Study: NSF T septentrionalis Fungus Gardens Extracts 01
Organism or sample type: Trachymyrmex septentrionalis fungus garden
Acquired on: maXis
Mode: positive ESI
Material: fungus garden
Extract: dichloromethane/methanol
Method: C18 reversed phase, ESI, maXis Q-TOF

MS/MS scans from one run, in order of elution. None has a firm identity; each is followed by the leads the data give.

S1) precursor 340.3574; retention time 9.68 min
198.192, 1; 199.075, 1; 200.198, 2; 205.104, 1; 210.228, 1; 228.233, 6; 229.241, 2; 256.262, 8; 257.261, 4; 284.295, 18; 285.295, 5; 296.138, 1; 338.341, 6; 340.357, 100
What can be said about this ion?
The ion is C22H46NO+. A better scan would help confirm this. Confidence 0.90.
Assigned peaks: m/z 228.233 C14H30NO+ loss of C8H16; m/z 256.262 C16H34NO+ loss of C6H12; m/z 284.295 C18H38NO+ loss of C4H8; m/z 340.357 precursor

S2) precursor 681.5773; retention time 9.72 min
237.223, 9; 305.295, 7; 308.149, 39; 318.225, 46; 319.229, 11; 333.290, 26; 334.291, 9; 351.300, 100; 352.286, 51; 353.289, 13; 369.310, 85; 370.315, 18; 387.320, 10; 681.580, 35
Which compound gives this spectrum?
Ion formula probably C40H77N2O6+. Confidence 0.82.
Assigned peaks: m/z 305.295 C20H37N2+; m/z 308.149 C16H22NO5+; m/z 333.290 C21H37N2O+; m/z 351.300 C21H39N2O2+; m/z 352.286 C24H36N2+•; m/z 369.310 C21H41N2O3+; m/z 387.320 C21H43N2O4+; m/z 681.580 precursor

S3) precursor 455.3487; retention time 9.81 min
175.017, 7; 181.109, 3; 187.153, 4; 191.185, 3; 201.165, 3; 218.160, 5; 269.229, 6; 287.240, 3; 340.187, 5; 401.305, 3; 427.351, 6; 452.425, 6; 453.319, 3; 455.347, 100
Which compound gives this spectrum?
Ion formula probably C28H48NaO3+. Another ion of the same compound would help confirm this.

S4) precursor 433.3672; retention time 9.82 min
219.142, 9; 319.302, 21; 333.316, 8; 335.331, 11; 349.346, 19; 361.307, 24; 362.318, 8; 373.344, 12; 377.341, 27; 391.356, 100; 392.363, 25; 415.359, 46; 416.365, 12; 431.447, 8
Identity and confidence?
Ion formula probably C28H49O3+. Confidence 0.84.
Assigned peaks: m/z 333.316 C23H41O+ loss of C5H8O2; m/z 335.331 C23H43O+ loss of C5H6O2; m/z 349.346 C24H45O+ loss of C4H4O2; m/z 377.341 C25H45O2+ loss of C3H4O; m/z 391.356 C26H47O2+ loss of C2H2O

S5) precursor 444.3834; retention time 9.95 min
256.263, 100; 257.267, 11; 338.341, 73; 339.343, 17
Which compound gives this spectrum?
Candidate ion formulas, none certain: C29H50NO2+, score 0.84. The first would be C29H49NO2 as [M+H]+. Under C29H50NO2+: fragment formulas: 338.341 C22H44NO+, 256.263 C16H34NO+. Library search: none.

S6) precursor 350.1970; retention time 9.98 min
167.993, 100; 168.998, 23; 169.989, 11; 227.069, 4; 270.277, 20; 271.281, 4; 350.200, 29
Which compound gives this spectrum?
Ion C20H32NS2+, likely [M+H]+ of C20H31NS2; structure open. Confidence 0.74.
Assigned peaks: m/z 167.993 C7H6NS2+ loss of C13H26; m/z 350.200 precursor

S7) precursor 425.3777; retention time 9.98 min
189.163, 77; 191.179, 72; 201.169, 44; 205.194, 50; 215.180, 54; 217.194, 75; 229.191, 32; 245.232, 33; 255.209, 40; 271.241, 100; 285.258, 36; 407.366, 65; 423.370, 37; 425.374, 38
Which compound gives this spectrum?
The ion is C30H49O+.

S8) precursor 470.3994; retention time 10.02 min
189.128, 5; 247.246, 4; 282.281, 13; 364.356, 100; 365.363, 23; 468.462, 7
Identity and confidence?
Candidate ion formulas, none certain: C31H52NO2+, score 0.30. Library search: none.

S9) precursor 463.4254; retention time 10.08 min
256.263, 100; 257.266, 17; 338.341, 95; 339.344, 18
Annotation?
Candidate ion formulas, none certain: C29H55N2O2+, score 0.37. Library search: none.

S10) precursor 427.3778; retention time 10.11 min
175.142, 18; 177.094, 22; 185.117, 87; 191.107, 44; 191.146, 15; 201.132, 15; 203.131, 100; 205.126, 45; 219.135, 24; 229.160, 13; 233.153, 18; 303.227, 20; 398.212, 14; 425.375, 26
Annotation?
Ion C26H51O4+, likely [M+H]+ of C26H50O4; structure open. Some main peaks are unassigned, so the spectrum may be mixed.

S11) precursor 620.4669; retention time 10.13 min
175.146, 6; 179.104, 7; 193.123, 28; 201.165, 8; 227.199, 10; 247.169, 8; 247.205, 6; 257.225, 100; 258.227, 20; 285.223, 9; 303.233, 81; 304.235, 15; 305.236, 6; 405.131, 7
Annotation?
Ion formula probably C40H62NO4+. A better scan would help confirm this. Confidence 0.77.
Assigned peaks: m/z 193.123 C12H17O2+; m/z 247.169 C16H23O2+; m/z 247.205 C17H27O+; m/z 257.225 C19H29+; m/z 303.233 C20H31O2+

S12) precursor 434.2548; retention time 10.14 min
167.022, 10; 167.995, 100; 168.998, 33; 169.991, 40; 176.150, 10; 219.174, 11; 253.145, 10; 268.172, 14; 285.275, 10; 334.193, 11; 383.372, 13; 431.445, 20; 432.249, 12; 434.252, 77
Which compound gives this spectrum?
Ion formula probably C24H36NO6+. A better scan would help confirm this. Some main peaks are unassigned, so the spectrum may be mixed.

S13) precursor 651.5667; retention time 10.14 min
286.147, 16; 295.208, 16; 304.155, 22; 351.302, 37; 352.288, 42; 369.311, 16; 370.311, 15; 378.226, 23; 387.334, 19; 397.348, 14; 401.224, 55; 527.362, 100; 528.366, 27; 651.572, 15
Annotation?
The ion is C39H75N2O5+. A better scan would help confirm this. Some main peaks are unassigned, so the spectrum may be mixed.

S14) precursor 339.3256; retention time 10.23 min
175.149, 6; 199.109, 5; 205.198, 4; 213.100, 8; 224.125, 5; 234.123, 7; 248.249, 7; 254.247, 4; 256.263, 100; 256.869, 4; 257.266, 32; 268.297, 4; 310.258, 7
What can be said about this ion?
Ion formula probably C22H43O2+. A better scan would help confirm this. Some main peaks are unassigned, so the spectrum may be mixed.

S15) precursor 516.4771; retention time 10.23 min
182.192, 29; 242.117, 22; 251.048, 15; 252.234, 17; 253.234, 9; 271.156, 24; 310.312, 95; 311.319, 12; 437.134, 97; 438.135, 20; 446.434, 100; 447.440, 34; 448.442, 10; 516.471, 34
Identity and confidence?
Ion formula probably C34H62NO2+. A better scan would help confirm this.

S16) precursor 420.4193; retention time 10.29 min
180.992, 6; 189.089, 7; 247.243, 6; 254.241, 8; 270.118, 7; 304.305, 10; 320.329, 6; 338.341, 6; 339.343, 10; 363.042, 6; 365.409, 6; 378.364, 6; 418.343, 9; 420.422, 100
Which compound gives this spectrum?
Ion formula probably C28H54NO+. A better scan would help confirm this.

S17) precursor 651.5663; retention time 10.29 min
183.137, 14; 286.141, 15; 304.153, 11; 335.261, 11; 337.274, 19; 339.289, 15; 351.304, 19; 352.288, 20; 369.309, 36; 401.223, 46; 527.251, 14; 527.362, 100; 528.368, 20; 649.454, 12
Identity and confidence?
The ion is C39H75N2O5+. A better scan would help confirm this. Some main peaks are unassigned, so the spectrum may be mixed.

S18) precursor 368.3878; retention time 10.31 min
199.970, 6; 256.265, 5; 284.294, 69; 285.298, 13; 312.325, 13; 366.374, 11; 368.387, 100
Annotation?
Ion C24H50NO+, likely [M+H]+ of C24H49NO; structure open. Class: Fatty Acyls. A better scan would help confirm this. Confidence 0.91.
Assigned peaks: m/z 284.294 C18H38NO+ loss of C6H12; m/z 312.325 C20H42NO+ loss of C4H8; m/z 368.387 precursor

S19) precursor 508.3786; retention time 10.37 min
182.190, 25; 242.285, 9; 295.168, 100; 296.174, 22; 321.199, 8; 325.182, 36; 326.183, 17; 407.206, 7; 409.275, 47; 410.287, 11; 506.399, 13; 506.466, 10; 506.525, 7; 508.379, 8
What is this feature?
Candidate ion formulas, none certain: C33H50NO3+, score 0.29. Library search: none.

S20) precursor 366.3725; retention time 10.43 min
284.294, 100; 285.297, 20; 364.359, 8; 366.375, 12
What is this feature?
Ion C24H48NO+, likely [M+H]+ of C24H47NO; structure open. A better scan would help confirm this. Confidence 0.84.
Assigned peaks: m/z 284.294 C18H38NO+ loss of C6H10; m/z 366.375 precursor
Ranked candidates for C24H47NO [M+H]+: N-cyclohexyloctadecanamide, CCCCCCCCCCCCCCCCCC(=O)NC1CCCCC1 23%; not listed 77%

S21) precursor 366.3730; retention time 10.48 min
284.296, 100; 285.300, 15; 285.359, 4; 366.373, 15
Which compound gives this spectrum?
The ion is C24H48NO+. A better scan would help confirm this.

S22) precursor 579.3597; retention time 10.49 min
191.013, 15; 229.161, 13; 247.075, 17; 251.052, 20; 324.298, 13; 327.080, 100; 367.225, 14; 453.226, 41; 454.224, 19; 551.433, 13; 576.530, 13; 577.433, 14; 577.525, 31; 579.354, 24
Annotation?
Ion formula probably C36H52O4P+. A better scan would help confirm this.

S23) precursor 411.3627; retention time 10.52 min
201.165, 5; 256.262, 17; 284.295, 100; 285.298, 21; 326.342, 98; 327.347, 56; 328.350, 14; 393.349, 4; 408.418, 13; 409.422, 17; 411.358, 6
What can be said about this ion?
The ion is C29H47O+. A better scan would help confirm this. Some main peaks are unassigned, so the spectrum may be mixed.

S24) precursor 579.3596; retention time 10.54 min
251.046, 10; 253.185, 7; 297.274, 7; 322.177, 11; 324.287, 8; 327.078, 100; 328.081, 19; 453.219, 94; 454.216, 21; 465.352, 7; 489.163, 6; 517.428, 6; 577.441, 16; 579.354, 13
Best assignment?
Ion formula probably C36H52O4P+. Class: Organic phosphoric acids and derivatives. Confidence 0.62.
Assigned peaks: m/z 251.046 C12H12O4P+; m/z 327.078 C18H16O4P+; m/z 453.219 C27H34O4P+ loss of C9H18; m/z 465.352 C35H45+ loss of CH7O4P; m/z 579.354 precursor
Ranked candidates for C36H51O4P [M+H]+: bis(2-nonylphenyl) phenyl phosphate, CCCCCCCCCc1ccccc1OP(=O)(Oc1ccccc1)Oc1ccccc1CCCCCCCCC 14%; bis(4-nonylphenyl) phenyl phosphate, CCCCCCCCCc1ccc(OP(=O)(Oc2ccccc2)Oc2ccc(CCCCCCCCC)cc2)cc1 11%; not listed 75%

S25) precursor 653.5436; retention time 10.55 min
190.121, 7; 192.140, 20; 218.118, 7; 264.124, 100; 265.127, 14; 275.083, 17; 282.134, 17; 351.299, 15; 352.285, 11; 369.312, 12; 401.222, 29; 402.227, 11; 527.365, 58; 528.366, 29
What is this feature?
Ion formula probably C38H73N2O6+. Another ion of the same compound would help confirm this.

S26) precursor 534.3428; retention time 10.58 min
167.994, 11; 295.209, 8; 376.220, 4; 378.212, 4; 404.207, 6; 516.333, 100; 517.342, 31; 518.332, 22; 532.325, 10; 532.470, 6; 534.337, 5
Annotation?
Ion formula probably C30H48NO7+. Confidence 0.52.
Assigned peaks: m/z 404.207 C22H30NO6+ loss of C8H18O; m/z 516.333 C30H46NO6+ loss of H2O; m/z 517.342 C30H47NO6+•; m/z 534.337 precursor

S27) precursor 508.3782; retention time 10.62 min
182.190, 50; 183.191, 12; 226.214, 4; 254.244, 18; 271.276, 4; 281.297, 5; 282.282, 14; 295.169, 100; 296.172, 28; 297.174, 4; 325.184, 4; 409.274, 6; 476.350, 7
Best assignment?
Ion formula probably C33H50NO3+. Another ion of the same compound would help confirm this. Confidence 0.65.
Assigned peaks: m/z 182.190 C12H24N+; m/z 295.169 C20H23O2+; m/z 409.274 C27H37O3+ loss of C6H13N; m/z 476.350 C32H46NO2+ loss of CH4O

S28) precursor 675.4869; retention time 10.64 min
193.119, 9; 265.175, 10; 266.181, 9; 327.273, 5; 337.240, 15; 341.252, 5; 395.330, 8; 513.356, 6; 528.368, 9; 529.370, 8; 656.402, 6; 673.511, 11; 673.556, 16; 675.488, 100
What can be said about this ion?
Ion formula probably C37H70O8P+. What was isolated is the M+2 isotope of that ion.

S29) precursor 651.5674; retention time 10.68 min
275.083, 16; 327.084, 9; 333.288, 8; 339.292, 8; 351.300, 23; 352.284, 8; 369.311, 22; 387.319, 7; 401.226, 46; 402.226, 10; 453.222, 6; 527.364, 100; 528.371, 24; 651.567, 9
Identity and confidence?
The ion is C39H75N2O5+. A better scan would help confirm this. Some main peaks are unassigned, so the spectrum may be mixed.
